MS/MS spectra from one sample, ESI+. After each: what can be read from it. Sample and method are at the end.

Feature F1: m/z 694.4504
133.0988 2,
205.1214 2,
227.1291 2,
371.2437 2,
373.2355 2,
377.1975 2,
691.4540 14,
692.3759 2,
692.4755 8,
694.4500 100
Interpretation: Formula: undetermined. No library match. RT = 8.8 min

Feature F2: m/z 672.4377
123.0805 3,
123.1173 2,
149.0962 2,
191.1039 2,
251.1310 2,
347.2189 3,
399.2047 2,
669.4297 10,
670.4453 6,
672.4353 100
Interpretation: Formula: undetermined. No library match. RT = 8.9 min

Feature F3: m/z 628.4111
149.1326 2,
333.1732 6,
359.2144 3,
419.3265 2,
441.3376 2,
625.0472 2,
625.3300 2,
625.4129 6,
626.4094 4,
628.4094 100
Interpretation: Best ion formula, uncertain: C30H62NO10S+. A better scan would help confirm this. RT = 8.9 min.
Peak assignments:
- 149.1326 = C11H17+
- 628.4094 = C30H62NO10S+ (precursor)

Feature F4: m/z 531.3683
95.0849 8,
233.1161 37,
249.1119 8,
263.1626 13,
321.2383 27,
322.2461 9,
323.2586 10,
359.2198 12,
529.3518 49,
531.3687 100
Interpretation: Likely formula C30H52O6 ([M+Na]+, ion C30H52NaO6+). A better scan would help confirm this. RT = 8.9 min.
Peak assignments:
- 233.1161 = C12H18NaO3+
- 263.1626 = C14H24NaO3+
- 359.2198 = C20H32NaO4+
- 531.3687 = C30H52NaO6+ (precursor)

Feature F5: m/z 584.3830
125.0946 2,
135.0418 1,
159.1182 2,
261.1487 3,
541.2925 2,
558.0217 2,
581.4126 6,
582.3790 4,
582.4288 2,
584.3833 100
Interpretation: By mass alone: 159.1182 C12H15+. Formula: undetermined. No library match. RT = 9.0 min

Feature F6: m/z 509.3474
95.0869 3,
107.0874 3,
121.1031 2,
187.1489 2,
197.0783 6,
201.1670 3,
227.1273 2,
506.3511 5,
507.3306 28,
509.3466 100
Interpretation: By mass alone: 121.1031 C9H13+, 107.0874 C8H11+, 95.0869 C7H11+. Candidate ion formulas, none certain: C27H50NaO7+ (score 0.33, explains 86%); C24H49N2O9+ (score 0.25, explains 81%). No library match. RT = 9.0 min

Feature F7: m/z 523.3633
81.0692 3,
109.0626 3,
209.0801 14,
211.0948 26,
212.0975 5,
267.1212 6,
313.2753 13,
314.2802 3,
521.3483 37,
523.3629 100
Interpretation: Ion formula C28H52NaO7+; adduct and structure open. Likely class: Glycerolipids. RT = 9.1 min.
Peak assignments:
- 109.0626 = C5H10NaO+
- 211.0948 = C9H16NaO4+
- 313.2753 = C19H37O3+
- 523.3629 = C28H52NaO7+ (precursor)

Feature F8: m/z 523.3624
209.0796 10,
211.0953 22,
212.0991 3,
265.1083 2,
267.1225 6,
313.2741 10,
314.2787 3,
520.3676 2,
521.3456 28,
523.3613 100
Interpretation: Ion formula C28H52NaO7+; adduct and structure open. Likely class: Glycerolipids. RT = 9.1 min.
Peak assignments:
- 209.0796 = C9H14NaO4+
- 211.0953 = C9H16NaO4+
- 313.2741 = C19H37O3+
- 523.3613 = C28H52NaO7+ (precursor)

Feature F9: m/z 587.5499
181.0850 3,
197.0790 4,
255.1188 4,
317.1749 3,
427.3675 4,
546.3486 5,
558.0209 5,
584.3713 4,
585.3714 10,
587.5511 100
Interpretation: Ion formula C36H72N2NaO2+; adduct and structure open. This ion alone may not settle the call. RT = 9.1 min

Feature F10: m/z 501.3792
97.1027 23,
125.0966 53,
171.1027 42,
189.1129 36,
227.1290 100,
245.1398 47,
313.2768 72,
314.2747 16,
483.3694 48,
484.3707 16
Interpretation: Best ion formula, uncertain: C28H53O7+. RT = 9.2 min.
Peak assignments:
- 97.1027 = C7H13+
- 125.0966 = C8H13O+
- 171.1027 = C9H15O3+
- 189.1129 = C9H17O4+
- 227.1290 = C12H19O4+
- 245.1398 = C12H21O5+
- 313.2768 = C19H37O3+
- 483.3694 = C28H51O6+

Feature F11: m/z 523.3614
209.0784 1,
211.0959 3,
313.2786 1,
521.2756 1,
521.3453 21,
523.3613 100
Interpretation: Best ion formula, uncertain: C28H52NaO7+. RT = 9.2 min

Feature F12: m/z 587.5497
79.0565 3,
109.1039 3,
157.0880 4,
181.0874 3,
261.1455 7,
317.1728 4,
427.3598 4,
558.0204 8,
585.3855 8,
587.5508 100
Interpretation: Ion formula C36H72N2NaO2+; adduct and structure open. This ion alone may not settle the call. RT = 9.2 min

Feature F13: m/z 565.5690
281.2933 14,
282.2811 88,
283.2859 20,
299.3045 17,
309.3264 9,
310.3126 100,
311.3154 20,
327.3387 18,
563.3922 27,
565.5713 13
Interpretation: Likely N-[2-(hexadecanoylamino)ethyl]octadecanamide, CCCCCCCCCCCCCCCCCC(=O)NCCNC(=O)CCCCCCCCCCCCCCC or a close isomer (C36H72N2O2, [M+H]+). RT = 9.3 min.
Candidates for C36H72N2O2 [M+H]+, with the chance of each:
- N-[2-(hexadecanoylamino)ethyl]octadecanamide, CCCCCCCCCCCCCCCCCC(=O)NCCNC(=O)CCCCCCCCCCCCCCC: 0.72
- other: 0.28
Peak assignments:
- 282.2811 = C18H36NO+
- 309.3264 = C20H41N2+
- 310.3126 = C20H40NO+
- 327.3387 = C20H43N2O+
- 565.5713 = C36H73N2O2+ (precursor)

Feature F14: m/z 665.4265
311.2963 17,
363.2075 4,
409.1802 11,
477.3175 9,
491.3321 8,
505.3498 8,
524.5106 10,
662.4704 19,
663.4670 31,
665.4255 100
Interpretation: Best ion formula, uncertain: C35H62NaO10+. This ion alone may not settle the call. RT = 9.3 min

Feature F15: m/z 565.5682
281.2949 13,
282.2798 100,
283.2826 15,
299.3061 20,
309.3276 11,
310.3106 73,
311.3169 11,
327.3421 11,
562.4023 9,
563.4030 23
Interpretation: Likely N-[2-(hexadecanoylamino)ethyl]octadecanamide, CCCCCCCCCCCCCCCCCC(=O)NCCNC(=O)CCCCCCCCCCCCCCC or a close isomer (C36H72N2O2, [M+H]+). RT = 9.4 min.
Candidates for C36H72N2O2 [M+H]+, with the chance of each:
- N-[2-(hexadecanoylamino)ethyl]octadecanamide, CCCCCCCCCCCCCCCCCC(=O)NCCNC(=O)CCCCCCCCCCCCCCC: 0.72
- other: 0.28
Peak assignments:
- 281.2949 = C18H37N2+
- 282.2798 = C18H36NO+
- 299.3061 = C18H39N2O+
- 309.3276 = C20H41N2+
- 310.3106 = C20H40NO+
- 327.3421 = C20H43N2O+

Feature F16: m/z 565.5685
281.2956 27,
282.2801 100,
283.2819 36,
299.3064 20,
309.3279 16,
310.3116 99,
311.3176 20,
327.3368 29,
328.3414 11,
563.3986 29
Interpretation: Likely N-[2-(hexadecanoylamino)ethyl]octadecanamide, CCCCCCCCCCCCCCCCCC(=O)NCCNC(=O)CCCCCCCCCCCCCCC or a close isomer (C36H72N2O2, [M+H]+). RT = 9.4 min.
Candidates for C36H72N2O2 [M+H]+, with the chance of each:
- N-[2-(hexadecanoylamino)ethyl]octadecanamide, CCCCCCCCCCCCCCCCCC(=O)NCCNC(=O)CCCCCCCCCCCCCCC: 0.72
- other: 0.28
Peak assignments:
- 281.2956 = C18H37N2+
- 282.2801 = C18H36NO+
- 299.3064 = C18H39N2O+
- 309.3279 = C20H41N2+
- 310.3116 = C20H40NO+
- 327.3368 = C20H43N2O+

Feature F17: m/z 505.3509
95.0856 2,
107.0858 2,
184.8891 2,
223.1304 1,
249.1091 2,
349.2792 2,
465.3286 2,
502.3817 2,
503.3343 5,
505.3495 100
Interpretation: Candidate ion formulas, none certain: C25H49N2O8+ (score 0.16, explains 82%). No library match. RT = 9.4 min

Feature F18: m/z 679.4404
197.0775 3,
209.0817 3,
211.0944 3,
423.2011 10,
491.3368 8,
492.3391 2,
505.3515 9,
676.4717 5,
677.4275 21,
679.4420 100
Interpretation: Ion formula C36H64NaO10+; adduct and structure open. Likely class: Glycerolipids. A better scan would help confirm this. RT = 9.4 min.
Peak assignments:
- 211.0944 = C9H16NaO4+
- 423.2011 = C20H32NaO8+
- 679.4420 = C36H64NaO10+ (precursor)

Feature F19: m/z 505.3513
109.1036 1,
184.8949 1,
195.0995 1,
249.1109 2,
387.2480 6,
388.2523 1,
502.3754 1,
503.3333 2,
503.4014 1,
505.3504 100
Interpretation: Best ion formula, uncertain: C30H49O6+. A better scan would help confirm this. RT = 9.5 min

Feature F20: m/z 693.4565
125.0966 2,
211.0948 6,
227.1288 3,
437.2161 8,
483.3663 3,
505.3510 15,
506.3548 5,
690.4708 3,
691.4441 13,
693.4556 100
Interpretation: Best ion formula, uncertain: C37H66NaO10+. RT = 9.6 min.
Peak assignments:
- 125.0966 = C8H13O+
- 211.0948 = C9H16NaO4+
- 437.2161 = C21H34NaO8+
- 693.4556 = C37H66NaO10+ (precursor)

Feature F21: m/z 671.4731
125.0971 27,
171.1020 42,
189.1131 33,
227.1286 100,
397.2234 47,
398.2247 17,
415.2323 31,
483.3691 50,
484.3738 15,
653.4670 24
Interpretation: Best ion formula, uncertain: C37H67O10+. RT = 9.6 min.
Peak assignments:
- 125.0971 = C8H13O+
- 171.1020 = C9H15O3+
- 189.1131 = C9H17O4+
- 227.1286 = C12H19O4+
- 397.2234 = C21H33O7+
- 415.2323 = C21H35O8+
- 483.3691 = C28H51O6+
- 653.4670 = C37H65O9+

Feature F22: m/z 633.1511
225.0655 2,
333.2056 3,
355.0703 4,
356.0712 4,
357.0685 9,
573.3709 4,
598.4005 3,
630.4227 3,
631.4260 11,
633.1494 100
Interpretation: Likely siloxane background ion. A better scan would help confirm this. RT = 9.6 min

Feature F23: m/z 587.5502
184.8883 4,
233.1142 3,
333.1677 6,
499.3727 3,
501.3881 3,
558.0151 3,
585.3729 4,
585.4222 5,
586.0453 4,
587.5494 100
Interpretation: Best ion formula, uncertain: C36H72N2NaO2+. This ion alone may not settle the call. RT = 9.7 min

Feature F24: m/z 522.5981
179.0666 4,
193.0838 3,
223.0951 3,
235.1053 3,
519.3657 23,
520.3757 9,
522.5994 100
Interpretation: Ion formula C36H76N+; adduct and structure open. A better scan would help confirm this. RT = 9.7 min

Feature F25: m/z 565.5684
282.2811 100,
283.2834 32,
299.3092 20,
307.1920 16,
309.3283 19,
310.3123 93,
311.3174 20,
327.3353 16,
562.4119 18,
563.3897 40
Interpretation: [M+H]+ of C36H72N2O2; a weak lead is N-[2-(hexadecanoylamino)ethyl]octadecanamide, CCCCCCCCCCCCCCCCCC(=O)NCCNC(=O)CCCCCCCCCCCCCCC or something close to it. A better scan would help confirm this. RT = 9.9 min.
Candidates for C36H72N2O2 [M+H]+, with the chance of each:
- N-[2-(hexadecanoylamino)ethyl]octadecanamide, CCCCCCCCCCCCCCCCCC(=O)NCCNC(=O)CCCCCCCCCCCCCCC: 0.69
- other: 0.31
Peak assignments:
- 282.2811 = C18H36NO+
- 299.3092 = C18H39N2O+
- 309.3283 = C20H41N2+
- 310.3123 = C20H40NO+

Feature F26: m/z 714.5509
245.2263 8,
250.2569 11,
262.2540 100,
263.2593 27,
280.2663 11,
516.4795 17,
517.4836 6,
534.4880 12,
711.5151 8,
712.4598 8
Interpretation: A weak lead: HexCer 34:2;O3, C40H75NO9, [M+H]+. RT = 10.0 min.
Peak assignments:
- 245.2263 = C18H29+
- 250.2569 = C17H32N+
- 262.2540 = C18H32N+
- 280.2663 = C18H34NO+
- 516.4795 = C34H62NO2+
- 534.4880 = C34H64NO3+

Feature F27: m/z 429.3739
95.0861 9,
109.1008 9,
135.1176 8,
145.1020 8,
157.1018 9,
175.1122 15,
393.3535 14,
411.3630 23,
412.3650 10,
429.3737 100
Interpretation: [M+H]+ of C29H48O2; a weak lead is CCC(CCC(C)C1CCC2C3C(=O)C=C4CC(O)CCC4(C)C3CCC12C)C(C)C or something close to it. Likely class: Steroids and steroid derivatives. RT = 10.0 min.
Candidates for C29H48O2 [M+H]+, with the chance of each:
- CCC(CCC(C)C1CCC2C3C(=O)C=C4CC(O)CCC4(C)C3CCC12C)C(C)C: 0.24
- 6alpha-hydroxystigmast-4-en-3-one, CCC(CCC(C)C1CCC2C3CC(O)C4=CC(=O)CCC4(C)C3CCC12C)C(C)C: 0.10
- CCC(CCC(C)C1CCC2C3C(C=O)=C4CC(O)CCC4(C)C3CCC12C)C(C)C: 0.05
- other: 0.61
Peak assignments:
- 95.0861 = C7H11+
- 109.1008 = C8H13+
- 135.1176 = C10H15+
- 145.1020 = C11H13+
- 157.1018 = C12H13+
- 175.1122 = C12H15O+
- 393.3535 = C29H45+
- 411.3630 = C29H47O+
- 429.3737 = C29H49O2+ (precursor)

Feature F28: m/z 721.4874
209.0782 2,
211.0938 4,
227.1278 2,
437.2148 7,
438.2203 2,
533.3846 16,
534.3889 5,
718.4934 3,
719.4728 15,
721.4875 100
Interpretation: Best ion formula, uncertain: C39H70NaO10+. RT = 10.0 min.
Peak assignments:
- 209.0782 = C9H14NaO4+
- 211.0938 = C9H16NaO4+
- 437.2148 = C21H34NaO8+
- 721.4875 = C39H70NaO10+ (precursor)

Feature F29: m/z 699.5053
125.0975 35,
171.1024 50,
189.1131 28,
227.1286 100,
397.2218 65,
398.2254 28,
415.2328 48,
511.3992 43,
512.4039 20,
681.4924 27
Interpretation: Likely formula C39H70O10 ([M+H]+, ion C39H71O10+). RT = 10.0 min.
Peak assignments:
- 125.0975 = C8H13O+
- 171.1024 = C9H15O3+
- 189.1131 = C9H17O4+
- 227.1286 = C12H19O4+
- 397.2218 = C21H33O7+
- 415.2328 = C21H35O8+
- 511.3992 = C30H55O6+
- 681.4924 = C39H69O9+

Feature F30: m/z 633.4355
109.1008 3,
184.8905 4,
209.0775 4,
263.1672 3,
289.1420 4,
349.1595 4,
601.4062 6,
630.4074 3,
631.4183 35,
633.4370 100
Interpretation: Best ion formula, uncertain: C37H61O8+. A better scan would help confirm this. RT = 10.1 min

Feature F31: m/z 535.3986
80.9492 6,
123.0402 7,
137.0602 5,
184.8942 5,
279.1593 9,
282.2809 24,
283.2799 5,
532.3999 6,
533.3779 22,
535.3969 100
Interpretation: Best ion formula, uncertain: C30H56NaO6+. This ion alone may not settle the call. RT = 10.2 min

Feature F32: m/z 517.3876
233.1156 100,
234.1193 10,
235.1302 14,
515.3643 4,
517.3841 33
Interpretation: Best ion formula, uncertain: C30H54NaO5+. RT = 10.3 min.
Peak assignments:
- 233.1156 = C12H18NaO3+
- 235.1302 = C12H20NaO3+
- 517.3841 = C30H54NaO5+ (precursor)

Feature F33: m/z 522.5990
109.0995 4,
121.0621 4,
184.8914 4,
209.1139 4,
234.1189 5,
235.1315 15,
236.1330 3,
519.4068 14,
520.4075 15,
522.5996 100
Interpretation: Best ion formula, uncertain: C36H76N+. A better scan would help confirm this. RT = 10.3 min

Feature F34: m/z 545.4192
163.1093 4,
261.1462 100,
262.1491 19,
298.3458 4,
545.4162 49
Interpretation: Best ion formula, uncertain: C32H58NaO5+. RT = 10.4 min.
Peak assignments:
- 261.1462 = C14H22NaO3+
- 545.4162 = C32H58NaO5+ (precursor)

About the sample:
Source: Homo sapiens
Mass spectrometer: maXis
Preparation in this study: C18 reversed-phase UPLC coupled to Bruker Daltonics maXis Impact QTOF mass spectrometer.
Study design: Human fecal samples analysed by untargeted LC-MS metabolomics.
Material: feces
Method: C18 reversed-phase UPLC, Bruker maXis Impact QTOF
Study: ONR - Human- QTOF
Repository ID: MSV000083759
